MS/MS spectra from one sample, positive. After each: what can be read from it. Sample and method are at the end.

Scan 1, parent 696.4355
{73.065, 2} {87.044, 17}(C4H7O2+) {89.060, 100}(C4H9O2+) {131.070, 4} {133.086, 53} {177.112, 10} {679.409, 5}(C30H63O16+) {696.437, 16}(precursor)
-> [M+NH4]+ of C30H62O16, probably HO-PEG15-OH, OCCOCCOCCOCCOCCOCCOCCOCCOCCOCCOCCOCCOCCOCCOCCO. Class: Organooxygen compounds. Estimated probability 0.89. Retention 224 s.
Candidates for C30H62O16 [M+NH4]+, with the chance of each: 89% HO-PEG15-OH, OCCOCCOCCOCCOCCOCCOCCOCCOCCOCCOCCOCCOCCOCCOCCO; 11% not listed

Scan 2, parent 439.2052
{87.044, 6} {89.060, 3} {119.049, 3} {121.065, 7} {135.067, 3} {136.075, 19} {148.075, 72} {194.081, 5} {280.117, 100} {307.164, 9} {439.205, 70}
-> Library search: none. Candidate ion formulas, none certain: C21H31N2O8+, score 0.38. Low-mass fragments fit 136.075 C8H10NO+, 121.065 C8H9O+, 87.044 C4H7O2+. Commonly read as 136.075 (tyrosine immonium), though other structures fit. Retention 226 s.

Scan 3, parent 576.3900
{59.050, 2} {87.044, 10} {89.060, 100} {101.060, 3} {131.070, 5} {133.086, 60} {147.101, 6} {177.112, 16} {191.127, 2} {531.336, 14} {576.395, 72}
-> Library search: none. No formula scored well. Low-mass fragments fit 147.101 C7H15O3+, 131.070 C6H11O3+, 89.060 C4H9O2+, 87.044 C4H7O2+. Commonly read as 89.060 (polyethylene glycol unit), though other structures fit. Retention 228 s.

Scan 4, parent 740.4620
{87.044, 18}(C4H7O2+) {89.060, 100}(C4H9O2+) {131.070, 4} {133.086, 54} {177.112, 7} {740.466, 14}(precursor)
-> [M+NH4]+ of C32H66O17, probably HO-PEG16-OH, OCCOCCOCCOCCOCCOCCOCCOCCOCCOCCOCCOCCOCCOCCOCCOCCO. Class: Organooxygen compounds. Estimated probability 0.84. Retention 233 s.
Candidates for C32H66O17 [M+NH4]+, with the chance of each: 84% HO-PEG16-OH, OCCOCCOCCOCCOCCOCCOCCOCCOCCOCCOCCOCCOCCOCCOCCOCCO; 16% not listed

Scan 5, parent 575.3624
{59.049, 6}(C3H7O+) {87.044, 16}(C4H7O2+) {89.060, 100}(C4H9O2+) {101.059, 2} {103.075, 3} {131.070, 4}(C6H11O3+) {133.086, 60} {147.101, 4} {175.096, 2} {177.112, 15} {191.128, 3} {221.138, 3} {239.147, 2} {283.174, 4}(C12H27O7+) {297.190, 2} {327.200, 3} {341.216, 2} {447.345, 2} {575.363, 16}(precursor)
-> [M+H]+ of C26H54O13; a weak lead is OCCOCCOCCOCCOCCOCCCCOCCOCCOCCOCCOCCOCCO or something close to it. Class: Organooxygen compounds. Estimated probability 0.51. Retention 237 s.

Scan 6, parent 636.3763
{59.049, 11}(C3H7O+) {73.029, 3} {73.065, 2} {85.065, 2} {87.044, 24}(C4H7O2+) {89.060, 100}(C4H9O2+) {103.075, 4}(C5H11O2+) {107.070, 2} {131.070, 5}(C6H11O3+) {133.086, 47} {147.101, 3} {175.096, 2} {177.112, 9} {561.349, 2} {619.388, 5}
-> C27H58NO15+; most likely C27H54O15 as [M+NH4]+. No structure assigned. This scan alone may not settle the call. Estimated probability 0.75. Retention 239 s.
Candidates for C27H54O15 [M+NH4]+, with the chance of each: 13% O=C(O)CCOCCOCCOCCOCCOCCOCCOCCOCCOCCOCCOCCOCCO; 10% COC(=O)COCCOCCOCCOCCOCCOCCOCCOCCOCCOCCOCCOCCO; 4% O=COCCOCCOCCOCCOCCOCCOCCOCCOCCOCCOCCOCCOCCO (in silico); 73% not listed

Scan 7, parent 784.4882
{87.044, 22}(C4H7O2+) {89.060, 100}(C4H9O2+) {133.086, 56} {177.112, 7} {447.344, 3} {784.488, 4}(precursor)
-> [M+NH4]+ of C34H70O18, probably HO-PEG17-OH, OCCOCCOCCOCCOCCOCCOCCOCCOCCOCCOCCOCCOCCOCCOCCOCCOCCO. Class: Organooxygen compounds. Estimated probability 0.87. Retention 240 s.
Candidates for C34H70O18 [M+NH4]+, with the chance of each: 87% HO-PEG17-OH, OCCOCCOCCOCCOCCOCCOCCOCCOCCOCCOCCOCCOCCOCCOCCOCCOCCO; 13% not listed

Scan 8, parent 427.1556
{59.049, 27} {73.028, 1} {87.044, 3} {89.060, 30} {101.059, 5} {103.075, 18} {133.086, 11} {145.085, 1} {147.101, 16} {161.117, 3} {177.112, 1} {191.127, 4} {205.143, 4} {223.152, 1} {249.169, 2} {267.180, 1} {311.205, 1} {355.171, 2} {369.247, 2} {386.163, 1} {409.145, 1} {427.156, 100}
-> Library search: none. Candidate ion formulas, none certain: C15H27N2O12+, score 0.38. Low-mass fragments fit 161.117 C8H17O3+, 147.101 C7H15O3+, 103.075 C5H11O2+, 101.059 C5H9O2+, 89.060 C4H9O2+, 87.044 C4H7O2+, 59.049 C3H7O+. Commonly read as 89.060 (polyethylene glycol unit), though other structures fit. Retention 242 s.

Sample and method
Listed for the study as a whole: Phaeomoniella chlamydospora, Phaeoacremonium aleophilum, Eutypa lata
MS platform: Q Exactive
Sample: material: fungal culture extract
Study: Fungal Siderophores
MassIVE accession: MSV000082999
